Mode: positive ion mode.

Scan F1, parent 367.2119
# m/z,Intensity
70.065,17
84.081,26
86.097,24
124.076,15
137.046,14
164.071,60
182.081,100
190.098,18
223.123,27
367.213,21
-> Small ions: 86.097 C5H12N+, 84.081 C5H10N+, 70.065 C4H8N+. Commonly read as 86.097 (leucine or isoleucine immonium), 84.081 (lysine or pipecolate immonium), 70.065 (proline immonium), though other structures fit. No formula scored well. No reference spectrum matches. RT 142 s.

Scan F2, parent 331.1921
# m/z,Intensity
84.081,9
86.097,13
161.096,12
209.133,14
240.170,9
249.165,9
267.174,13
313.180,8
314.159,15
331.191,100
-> Small ions: 86.097 C5H12N+, 84.081 C5H10N+. Commonly read as 86.097 (leucine or isoleucine immonium), 84.081 (lysine or pipecolate immonium), though other structures fit. No formula scored well. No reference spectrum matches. RT 143 s.

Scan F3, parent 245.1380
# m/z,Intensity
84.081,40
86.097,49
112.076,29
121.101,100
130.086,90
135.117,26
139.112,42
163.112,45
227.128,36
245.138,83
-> Precursor loses H2O to 227.128. Small ions: 135.117 C10H15+, 86.097 C5H12N+, 84.081 C5H10N+. Commonly read as 86.097 (leucine or isoleucine immonium), 84.081 (lysine or pipecolate immonium), though other structures fit. No formula scored well. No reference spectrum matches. RT 143 s.

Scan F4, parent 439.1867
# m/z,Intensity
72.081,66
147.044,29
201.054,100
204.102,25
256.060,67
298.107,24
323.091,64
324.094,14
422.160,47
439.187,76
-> C24H27N2O6+; most likely C24H26N2O6 as [M+H]+. No structure assigned. Confidence 0.86. RT 148 s.
Peak assignments: 72.081 = C4H10N+; 147.044 = C9H7O2+; 201.054 = C12H9O3+; 204.102 = C12H14NO2+; 256.060 = C14H10NO4+ (loss of C10H17NO2); 298.107 = C17H16NO4+ (loss of C7H11NO2); 323.091 = C19H15O5+ (loss of C5H12N2O); 422.160 = C24H24NO6+ (loss of NH3); 439.187 = precursor

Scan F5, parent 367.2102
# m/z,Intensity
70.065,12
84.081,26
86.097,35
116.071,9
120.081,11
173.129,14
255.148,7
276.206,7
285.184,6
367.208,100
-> Small ions: 120.081 C8H10N+, 116.071 C5H10NO2+, 86.097 C5H12N+, 84.081 C5H10N+, 70.065 C4H8N+. Commonly read as 120.081 (phenylalanine immonium), 86.097 (leucine or isoleucine immonium), 84.081 (lysine or pipecolate immonium), though other structures fit. No formula scored well. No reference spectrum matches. RT 153 s.

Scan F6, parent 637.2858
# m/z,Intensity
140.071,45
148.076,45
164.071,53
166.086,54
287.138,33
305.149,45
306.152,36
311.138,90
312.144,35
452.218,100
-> Best ion formula, uncertain: C33H41N4O9+. Confidence 0.74. RT 154 s.
Peak assignments: 140.071 = C7H10NO2+; 148.076 = C9H10NO+; 164.071 = C9H10NO2+; 166.086 = C9H12NO2+; 287.138 = C16H19N2O3+; 305.149 = C16H21N2O4+; 311.138 = C18H19N2O3+; 452.218 = C25H30N3O5+ (loss of C8H11NO4)

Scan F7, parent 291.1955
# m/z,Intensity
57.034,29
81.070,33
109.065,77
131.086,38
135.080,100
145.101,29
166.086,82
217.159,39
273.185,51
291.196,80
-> Precursor loses H2O to 273.185. Small ions: 145.101 C11H13+, 131.086 C10H11+, 81.070 C6H9+, 57.034 C3H5O+. No formula scored well. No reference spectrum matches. RT 154 s.

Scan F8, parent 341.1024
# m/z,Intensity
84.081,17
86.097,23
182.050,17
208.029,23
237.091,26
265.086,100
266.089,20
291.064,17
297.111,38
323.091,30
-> Precursor loses H2O to 323.091, CO2 to 297.111. Small ions: 86.097 C5H12N+, 84.081 C5H10N+. Commonly read as 86.097 (leucine or isoleucine immonium), 84.081 (lysine or pipecolate immonium), though other structures fit. No formula scored well. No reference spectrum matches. RT 156 s.

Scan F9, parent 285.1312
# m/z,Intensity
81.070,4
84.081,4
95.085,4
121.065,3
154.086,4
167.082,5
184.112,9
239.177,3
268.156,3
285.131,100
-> Small ions: 95.085 C7H11+, 84.081 C5H10N+, 81.070 C6H9+. Commonly read as 84.081 (lysine or pipecolate immonium), though other structures fit. No formula scored well. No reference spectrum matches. RT 159 s.

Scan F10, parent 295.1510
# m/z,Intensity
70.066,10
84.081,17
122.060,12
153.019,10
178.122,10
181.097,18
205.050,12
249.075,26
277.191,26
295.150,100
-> Small ions: 84.081 C5H10N+, 70.066 C4H8N+. Commonly read as 84.081 (lysine or pipecolate immonium), 70.066 (proline immonium), though other structures fit. No formula scored well. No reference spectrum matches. RT 160 s.

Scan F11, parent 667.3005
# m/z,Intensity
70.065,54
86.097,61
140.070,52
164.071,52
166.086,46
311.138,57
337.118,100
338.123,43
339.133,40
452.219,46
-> C34H43N4O10+; most likely C34H42N4O10 as [M+H]+. No structure assigned. A better scan would help confirm this. Confidence 0.70. RT 165 s.
Peak assignments: 70.065 = C4H8N+; 86.097 = C5H12N+; 140.070 = C7H10NO2+; 164.071 = C9H10NO2+; 166.086 = C9H12NO2+; 311.138 = C18H19N2O3+; 337.118 = C19H17N2O4+; 339.133 = C19H19N2O4+
Possible structures for C34H42N4O10 [M+H]+ (probability): Cc1c(C=O)[nH]c(Cc2[nH]c3c(c2C)C(=O)C(C(=O)O)C3c2[nH]c(CC3NC(=O)C(C(O)CO)C3C)c(C)c2CCC(=O)O)c1CCO (in silico) (0.07); COC(=O)C1C(=O)C2=C(C)C(CC3NC(=O)C(C)=C3CCO)=NC2C1c1[nH]c(CC2NC(=O)C(C(O)CO)=C2C)c(C)c1CCC(=O)O (0.03); other (0.90)

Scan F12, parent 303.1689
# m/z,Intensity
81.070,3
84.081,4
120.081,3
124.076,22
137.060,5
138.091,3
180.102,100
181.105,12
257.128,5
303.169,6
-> Best ion formula, uncertain: C17H23N2O3+. Confidence 0.53. RT 167 s.
Peak assignments: 124.076 = C7H10NO+ (loss of C10H13NO2); 137.060 = C8H9O2+ (loss of C9H14N2O); 180.102 = C10H14NO2+ (loss of C7H9NO); 257.128 = C15H17N2O2+ (loss of C2H6O); 303.169 = precursor

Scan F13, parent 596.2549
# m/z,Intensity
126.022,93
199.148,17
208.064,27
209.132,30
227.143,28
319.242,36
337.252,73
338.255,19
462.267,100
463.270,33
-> [M+H]+ of C26H45NO10S2; a weak lead is 3-Sulfocholyltaurine, CC(CCC(=O)NCCS(=O)(=O)O)C1CCC2C3C(O)CC4CC(OS(=O)(=O)O)CCC4(C)C3CC(O)C12C or something close to it. Likely class: Steroids and steroid derivatives. Confidence 0.52. RT 183 s.
Peak assignments: 126.022 = C2H8NO3S+; 199.148 = C15H19+; 208.064 = C7H14NO4S+; 209.132 = C16H17+; 227.143 = C16H19O+; 319.242 = C24H31+; 337.252 = C24H33O+; 462.267 = C22H40NO9+ (loss of C4H6OS2)
Possible structures for C26H45NO10S2 [M+H]+ (probability): 3-Sulfocholyltaurine, CC(CCC(=O)NCCS(=O)(=O)O)C1CCC2C3C(O)CC4CC(OS(=O)(=O)O)CCC4(C)C3CC(O)C12C (0.40); CC(CCC(=O)NCCS(=O)(=O)O)C1CCC2C3C(OS(=O)(=O)O)CC4CC(O)CCC4(C)C3CC(O)C12C (0.13); CC(CCC(=O)NCCS(=O)(=O)O)C1CCC2C3C(OS(=O)(=O)O)C(O)C4CC(O)CCC4(C)C3CCC12C (0.06); other (0.41)

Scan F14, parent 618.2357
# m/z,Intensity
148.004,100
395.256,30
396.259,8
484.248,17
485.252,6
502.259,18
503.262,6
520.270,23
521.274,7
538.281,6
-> [M+Na]+ of C26H45NO10S2; a weak lead is 3-Sulfocholyltaurine, CC(CCC(=O)NCCS(=O)(=O)O)C1CCC2C3C(O)CC4CC(OS(=O)(=O)O)CCC4(C)C3CC(O)C12C or something close to it. Likely class: Steroids and steroid derivatives. Confidence 0.52. RT 184 s.
Peak assignments: 520.270 = C26H43NNaO6S+ (loss of H2O4S); 538.281 = C26H45NNaO7S+ (loss of SO3)
Possible structures for C26H45NO10S2 [M+Na]+ (probability): 3-Sulfocholyltaurine, CC(CCC(=O)NCCS(=O)(=O)O)C1CCC2C3C(O)CC4CC(OS(=O)(=O)O)CCC4(C)C3CC(O)C12C (0.14); CC(CCC(=O)NCCS(=O)(=O)O)C1CCC2C3C(OS(=O)(=O)O)CC4CC(O)CCC4(C)C3CC(O)C12C (0.09); CC(CCC(=O)NCCS(=O)(=O)O)C1CCC2C3C(OS(=O)(=O)O)C(O)C4CC(O)CCC4(C)C3CCC12C (0.07); other (0.70)

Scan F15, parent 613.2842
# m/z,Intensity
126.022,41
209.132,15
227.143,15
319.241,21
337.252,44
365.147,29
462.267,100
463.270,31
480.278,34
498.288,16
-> [M+NH4]+ of C26H45NO10S2; a weak lead is 3-Sulfocholyltaurine, CC(CCC(=O)NCCS(=O)(=O)O)C1CCC2C3C(O)CC4CC(OS(=O)(=O)O)CCC4(C)C3CC(O)C12C or something close to it. Likely class: Steroids and steroid derivatives. Confidence 0.52. RT 195 s.
Peak assignments: 126.022 = C2H8NO3S+; 227.143 = C16H19O+; 365.147 = C16H29O5S2+; 462.267 = C22H40NO9+ (loss of C4H9NOS2); 480.278 = C22H42NO10+ (loss of C4H7NS2)
Possible structures for C26H45NO10S2 [M+NH4]+ (probability): 3-Sulfocholyltaurine, CC(CCC(=O)NCCS(=O)(=O)O)C1CCC2C3C(O)CC4CC(OS(=O)(=O)O)CCC4(C)C3CC(O)C12C (0.28); CC(CCC(=O)NCCS(=O)(=O)O)C1CCC2C3C(OS(=O)(=O)O)CC4CC(O)CCC4(C)C3CC(O)C12C (0.14); CC(CCC(=O)NCCS(=O)(=O)O)C1CCC2C3C(O)CC4CC(O)CCC4(C)C3CC(OS(=O)(=O)O)C12C (in silico) (0.03); other (0.55)

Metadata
Organism: Mus musculus
Acquired on: Q Exactive
Study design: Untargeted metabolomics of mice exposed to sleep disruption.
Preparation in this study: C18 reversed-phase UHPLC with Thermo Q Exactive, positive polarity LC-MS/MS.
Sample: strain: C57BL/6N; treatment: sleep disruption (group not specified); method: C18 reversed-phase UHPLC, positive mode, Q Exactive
Title: ONR MouseStudy
